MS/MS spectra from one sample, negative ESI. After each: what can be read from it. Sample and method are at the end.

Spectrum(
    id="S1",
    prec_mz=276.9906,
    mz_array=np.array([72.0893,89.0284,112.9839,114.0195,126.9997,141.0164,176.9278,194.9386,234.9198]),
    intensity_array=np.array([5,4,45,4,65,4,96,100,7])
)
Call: Reads as inorganic or metal-containing ion. Retention time: 521 s. Energy setting: 30.

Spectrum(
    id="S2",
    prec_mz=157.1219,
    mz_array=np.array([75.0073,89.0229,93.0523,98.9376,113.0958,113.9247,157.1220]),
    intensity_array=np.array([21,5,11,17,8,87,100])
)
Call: No annotation. Retention time: 531 s. Energy setting: 30.

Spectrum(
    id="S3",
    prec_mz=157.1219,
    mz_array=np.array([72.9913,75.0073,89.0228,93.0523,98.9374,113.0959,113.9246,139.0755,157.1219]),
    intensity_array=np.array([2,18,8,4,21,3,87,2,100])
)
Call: No annotation. Retention time: 554 s. Energy setting: 30.

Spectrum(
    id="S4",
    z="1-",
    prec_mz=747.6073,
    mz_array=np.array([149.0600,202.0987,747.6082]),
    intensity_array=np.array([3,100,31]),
    annotation=["","C13H14O2-•","precursor"]
)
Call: Best ion formula, uncertain: C53H79O2-. Retention time: 564 s. Energy setting: 30.
Possible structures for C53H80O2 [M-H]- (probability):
- Plastoquinone, CC(C)=CCCC(C)=CCCC(C)=CCCC(C)=CCCC(C)=CCCC(C)=CCCC(C)=CCCC(C)=CCCC(C)=CCC1=CC(=O)C(C)=C(C)C1=O: 13%
- not listed: 87%

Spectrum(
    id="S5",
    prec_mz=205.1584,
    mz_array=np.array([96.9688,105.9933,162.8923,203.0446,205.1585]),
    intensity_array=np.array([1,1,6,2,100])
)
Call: Best ion formula, uncertain: C14H21O-. Retention time: 567 s. Energy setting: 30.

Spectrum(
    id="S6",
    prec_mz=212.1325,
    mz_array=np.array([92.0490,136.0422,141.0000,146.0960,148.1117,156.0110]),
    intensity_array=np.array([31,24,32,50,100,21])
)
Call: No annotation. The spectrum may be mixed. Retention time: 637 s. Energy setting: 30.

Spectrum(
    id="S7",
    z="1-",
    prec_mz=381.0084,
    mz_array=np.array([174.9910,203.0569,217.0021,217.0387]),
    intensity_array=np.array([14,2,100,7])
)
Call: Formula candidates: C10H14N4O6PS2- (score 0.16, explains 84%). Retention time: 640 s. Energy setting: 30.

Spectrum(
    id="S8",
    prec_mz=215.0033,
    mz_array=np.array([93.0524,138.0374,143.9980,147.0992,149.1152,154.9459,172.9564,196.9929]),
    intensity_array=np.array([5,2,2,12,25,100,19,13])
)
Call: Formula candidates: C8H8ClN2OS- (score 0.41, explains 55%). The spectrum may be mixed. Retention time: 642 s. Energy setting: 30.

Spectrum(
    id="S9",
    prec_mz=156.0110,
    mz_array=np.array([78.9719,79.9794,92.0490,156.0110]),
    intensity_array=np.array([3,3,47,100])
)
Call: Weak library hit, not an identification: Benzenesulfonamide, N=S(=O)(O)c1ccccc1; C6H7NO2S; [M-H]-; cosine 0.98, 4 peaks. Retention time: 643 s. Energy setting: 30.

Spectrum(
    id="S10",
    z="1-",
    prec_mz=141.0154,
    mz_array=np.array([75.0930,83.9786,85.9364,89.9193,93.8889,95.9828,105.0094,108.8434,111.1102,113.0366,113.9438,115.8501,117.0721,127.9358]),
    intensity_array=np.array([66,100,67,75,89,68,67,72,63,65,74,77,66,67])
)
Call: Reads as inorganic or metal-containing ion. Retention time: 648 s. Energy setting: 30.

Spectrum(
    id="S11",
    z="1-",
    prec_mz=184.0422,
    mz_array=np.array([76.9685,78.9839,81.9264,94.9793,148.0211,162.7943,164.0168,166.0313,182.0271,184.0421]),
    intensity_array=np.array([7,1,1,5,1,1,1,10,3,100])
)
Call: Best ion formula, uncertain: C8H10NO2S-. This ion alone may not settle the call. Retention time: 654 s. Energy setting: 30.

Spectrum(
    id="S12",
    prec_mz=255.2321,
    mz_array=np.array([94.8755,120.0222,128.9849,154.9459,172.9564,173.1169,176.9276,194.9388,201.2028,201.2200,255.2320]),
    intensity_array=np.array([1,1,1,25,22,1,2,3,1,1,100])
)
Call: Ion formula C16H31O2-; adduct and structure open. Retention time: 662 s. Energy setting: 30.

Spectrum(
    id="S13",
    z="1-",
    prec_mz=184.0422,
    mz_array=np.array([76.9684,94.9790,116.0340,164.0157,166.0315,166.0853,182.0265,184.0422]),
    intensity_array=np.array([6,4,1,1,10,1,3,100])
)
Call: Mass differences fit H2O to 166.0315. Retention time: 761 s. Energy setting: 30.

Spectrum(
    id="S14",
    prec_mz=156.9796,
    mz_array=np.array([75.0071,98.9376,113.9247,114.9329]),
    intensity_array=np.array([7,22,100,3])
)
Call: Reads as inorganic or metal-containing ion. Retention time: 764 s. Energy setting: 30.

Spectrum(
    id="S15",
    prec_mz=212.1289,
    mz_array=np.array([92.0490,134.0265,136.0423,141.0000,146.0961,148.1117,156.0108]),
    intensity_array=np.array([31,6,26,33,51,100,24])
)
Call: Mass differences fit CH2O2 + H2O to 148.1117. The spectrum may be mixed. Retention time: 768 s. Energy setting: 30.

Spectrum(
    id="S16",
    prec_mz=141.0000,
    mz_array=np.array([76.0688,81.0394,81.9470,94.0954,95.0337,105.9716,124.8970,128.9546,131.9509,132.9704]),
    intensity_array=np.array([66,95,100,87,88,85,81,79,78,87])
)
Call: Reads as inorganic or metal-containing ion. The spectrum may be mixed. Retention time: 774 s. Energy setting: 30.

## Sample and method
Organism: Homo sapiens
Acquired on: Thermo Q Exactive Plus Orbitrap
Study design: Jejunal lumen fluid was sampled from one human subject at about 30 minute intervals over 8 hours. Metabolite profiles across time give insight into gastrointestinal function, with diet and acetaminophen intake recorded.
Material: jejunum lumen supernatant
Method: CSH, negative mode
Time: time point 11
This injection: factor: Time point 11
Dataset: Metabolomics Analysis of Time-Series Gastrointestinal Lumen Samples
